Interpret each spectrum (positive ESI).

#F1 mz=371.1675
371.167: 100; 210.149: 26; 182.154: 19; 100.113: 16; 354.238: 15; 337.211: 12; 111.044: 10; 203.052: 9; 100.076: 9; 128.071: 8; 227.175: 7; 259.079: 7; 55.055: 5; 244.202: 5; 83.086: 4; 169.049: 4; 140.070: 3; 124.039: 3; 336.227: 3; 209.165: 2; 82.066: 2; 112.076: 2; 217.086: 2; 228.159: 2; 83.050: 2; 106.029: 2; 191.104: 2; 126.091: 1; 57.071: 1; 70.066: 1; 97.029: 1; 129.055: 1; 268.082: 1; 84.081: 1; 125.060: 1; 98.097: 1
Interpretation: By mass alone: 140.070 C7H10NO2+, 128.071 C6H10NO2+, 126.091 C7H12NO+, 124.039 C6H6NO2+, 112.076 C6H10NO+, 111.044 C6H7O2+, 100.113 C6H14N+, 100.076 C5H10NO+, 83.086 C6H11+, 83.050 C5H7O+, 82.066 C5H8N+. Collision energy 27.5.

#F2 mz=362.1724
321.146: 100 "C19H22NaO3+ (loss of C2H3N)"; 300.289: 36; 70.066: 24 "C4H8N+"; 256.263: 15; 88.076: 11 "C4H10NO+"; 132.102: 10 "C6H14NO2+"; 146.117: 9 "C7H16NO2+"; 57.071: 6 "C4H9+"; 322.150: 6; 86.097: 5 "C5H12N+"; 102.092: 5 "C5H12NO+"; 216.110: 4; 212.238: 3; 215.107: 3; 362.173: 3 "C21H25NNaO3+ (precursor)"; 84.081: 3; 160.040: 3; 71.086: 2; 58.066: 2; 123.892: 2; 160.807: 2; 62.965: 2; 66.063: 2; 171.220: 2
Interpretation: Tentative composition C21H25NNaO3+. (p = 0.51). Collision energy 27.5.

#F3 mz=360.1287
85.029: 100 "C4H5O2+"; 127.039: 81 "C6H7O3+"; 97.029: 53 "C5H5O2+"; 145.049: 48 "C6H9O4+"; 109.029: 37 "C6H5O2+"; 105.019: 35 "C3H5O4+"; 87.008: 35 "C3H3O3+"; 81.034: 31 "C5H5O+"; 69.034: 27 "C4H5O+"; 159.029: 26 "C6H7O5+"; 163.039: 20 "C9H7O3+"; 99.045: 16 "C5H7O2+"; 231.049: 15 "C9H11O7+"; 198.121: 14; 53.039: 10 "C4H5+"; 73.029: 10 "C3H5O2+"; 108.044: 10; 55.019: 9 "C3H3O+"; 197.117: 9 "C11H17O3+"; 71.050: 8 "C4H7O+"; 61.029: 8 "C2H5O2+"; 296.063: 7; 57.034: 6 "C3H5O+"; 129.018: 6 "C5H5O4+"; 135.044: 6 "C8H7O2+"; 180.110: 5; 147.029: 5 "C5H7O5+"; 117.018: 5 "C4H5O4+"; 139.075: 4 "C8H11O2+"; 179.107: 4 "C11H15O2+"; 70.066: 4; 213.039: 4; 68.998: 4; 126.055: 4; 86.032: 3; 145.029: 3
Interpretation: [M+NH4]+ of C15H18O9; a weak lead is O=C(O)CC(=O)OCC1OC(Oc2ccccc2)C(O)C(O)C1O or something close to it. (p = 0.69). Collision energy 27.5.
Candidates for C15H18O9 [M+NH4]+, with the chance of each: O=C(O)CC(=O)OCC1OC(Oc2ccccc2)C(O)C(O)C1O, p=0.69; not listed, p=0.31

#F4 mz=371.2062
209.153: 100 "C13H21O2+"; 191.143: 97 "C13H19O+"; 125.096: 36 "C8H13O+"; 69.034: 26 "C4H5O+"; 135.080: 24 "C9H11O+"; 210.148: 22; 107.086: 22 "C8H11+"; 173.132: 21 "C13H17+"; 106.065: 21; 182.154: 20; 124.039: 16; 109.065: 15 "C7H9O+"; 371.207: 15 "C19H31O7+ (precursor)"; 85.029: 15 "C4H5O2+"; 83.050: 14 "C5H7O+"; 100.113: 14; 111.081: 13 "C7H11O+"; 81.070: 13 "C6H9+"; 149.096: 12 "C10H13O+"; 121.101: 12 "C9H13+"; 354.238: 12; 55.055: 11 "C4H7+"; 100.076: 11; 111.044: 11 "C6H7O2+"; 131.086: 10 "C10H11+"; 153.091: 10 "C9H13O2+"; 106.029: 10; 95.086: 9 "C7H11+"; 133.101: 9 "C10H13+"; 337.212: 8; 81.034: 8 "C5H5O+"; 128.071: 8; 227.175: 7; 105.070: 7 "C8H9+"; 145.101: 7 "C11H13+"; 163.148: 6 "C12H19+"
Interpretation: Likely formula C19H30O7 ([M+H]+, ion C19H31O7+). (p = 0.86). Collision energy 27.5.

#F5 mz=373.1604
130.050: 100 "C5H8NO3+"; 147.076: 85 "C5H11N2O3+"; 84.045: 78 "C4H6NO+"; 153.055: 32 "C8H9O3+"; 309.108: 21 "C14H17N2O6+ (loss of C2H8O2)"; 167.070: 20 "C9H11O3+"; 227.091: 19 "C11H15O5+"; 137.060: 15 "C8H9O2+"; 246.075: 12 "C13H12NO4+"; 292.081: 10; 101.072: 7 "C4H9N2O+"; 274.072: 7 "C14H12NO5+ (loss of C2H13NO3)"; 123.044: 5 "C7H7O2+"; 154.062: 5; 248.092: 5 "C13H14NO4+"; 150.031: 5; 212.068: 5; 180.041: 4; 218.081: 4; 147.044: 4; 139.039: 4; 165.054: 3; 230.081: 3; 139.075: 3; 263.102: 3; 91.055: 3; 181.050: 3; 85.029: 3; 102.055: 3; 165.019: 2; 107.049: 2; 190.086: 2; 200.072: 2; 177.055: 2; 188.070: 2; 56.050: 2
Interpretation: Likely formula C16H24N2O8 ([M+H]+, ion C16H25N2O8+). (p = 0.88). Collision energy 27.5.

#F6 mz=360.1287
163.039: 100 "C9H7O3+"; 181.049: 39 "C9H9O4+"; 85.029: 33 "C4H5O2+"; 127.039: 20 "C6H7O3+"; 135.044: 16 "C8H7O2+"; 131.049: 15 "C9H7O+"; 145.049: 14 "C6H9O4+"; 97.029: 13 "C5H5O2+"; 105.019: 12 "C3H5O4+"; 145.028: 12 "C9H5O2+"; 69.034: 11 "C4H5O+"; 87.008: 8 "C3H3O3+"; 81.034: 7 "C5H5O+"; 117.034: 7 "C8H5O+"; 109.029: 7 "C6H5O2+"; 103.054: 6 "C8H7+"; 177.091: 5 "C11H13O2+"; 163.075: 5 "C10H11O2+"; 231.050: 5 "C9H11O7+"; 159.029: 5 "C6H7O5+"; 89.039: 4; 99.044: 4; 164.042: 3; 61.029: 3; 73.029: 2; 55.019: 2; 107.049: 2; 57.034: 2; 53.039: 1; 71.050: 1; 108.044: 1; 182.053: 1; 91.039: 1; 139.039: 1; 249.060: 1; 129.018: 1
Interpretation: [M+NH4]+ of C15H18O9; probably Glucocaffeic acid, O=C(O)C=Cc1ccc(OC2OC(CO)C(O)C(O)C2O)c(O)c1 or a near isomer. (p = 0.88). Collision energy 27.5.
Candidates for C15H18O9 [M+NH4]+, with the chance of each: Glucocaffeic acid, O=C(O)C=Cc1ccc(OC2OC(CO)C(O)C(O)C2O)c(O)c1, p=0.22; Caffeic acid 3-glucoside, O=C(O)C=Cc1ccc(O)c(OC2OC(CO)C(O)C(O)C2O)c1, p=0.21; Caffeic acid hexoside, O=C(C=Cc1ccc(O)c(O)c1)OC1OC(CO)C(O)C(O)C1O, p=0.11; not listed, p=0.46

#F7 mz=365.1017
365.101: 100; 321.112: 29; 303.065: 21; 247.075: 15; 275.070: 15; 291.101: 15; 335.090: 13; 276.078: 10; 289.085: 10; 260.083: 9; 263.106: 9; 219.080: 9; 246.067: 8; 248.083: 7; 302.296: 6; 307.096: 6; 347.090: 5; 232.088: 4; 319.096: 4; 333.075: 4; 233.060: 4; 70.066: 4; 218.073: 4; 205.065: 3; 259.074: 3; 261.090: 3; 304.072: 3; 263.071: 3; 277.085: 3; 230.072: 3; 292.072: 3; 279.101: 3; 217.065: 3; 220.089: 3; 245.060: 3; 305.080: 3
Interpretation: Mass differences fit CH4O to 333.075, CO2 to 321.112, CH2O2 to 319.096, C2H2O3 to 291.101. Ranked ion formulas (unconfirmed): C13H21N2O8S+ (score 0.39, explains 96%). Collision energy 27.5.

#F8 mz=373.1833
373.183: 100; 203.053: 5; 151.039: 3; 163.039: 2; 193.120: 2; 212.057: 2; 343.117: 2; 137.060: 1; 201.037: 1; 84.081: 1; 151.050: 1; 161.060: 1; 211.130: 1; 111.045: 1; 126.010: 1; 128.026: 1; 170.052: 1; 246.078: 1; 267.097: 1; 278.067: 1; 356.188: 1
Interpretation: Mass differences fit C6H10O5 to 211.130, C6H12O6 to 193.120. By mass alone: 111.045 C6H7O2+, 84.081 C5H10N+. Collision energy 27.5.
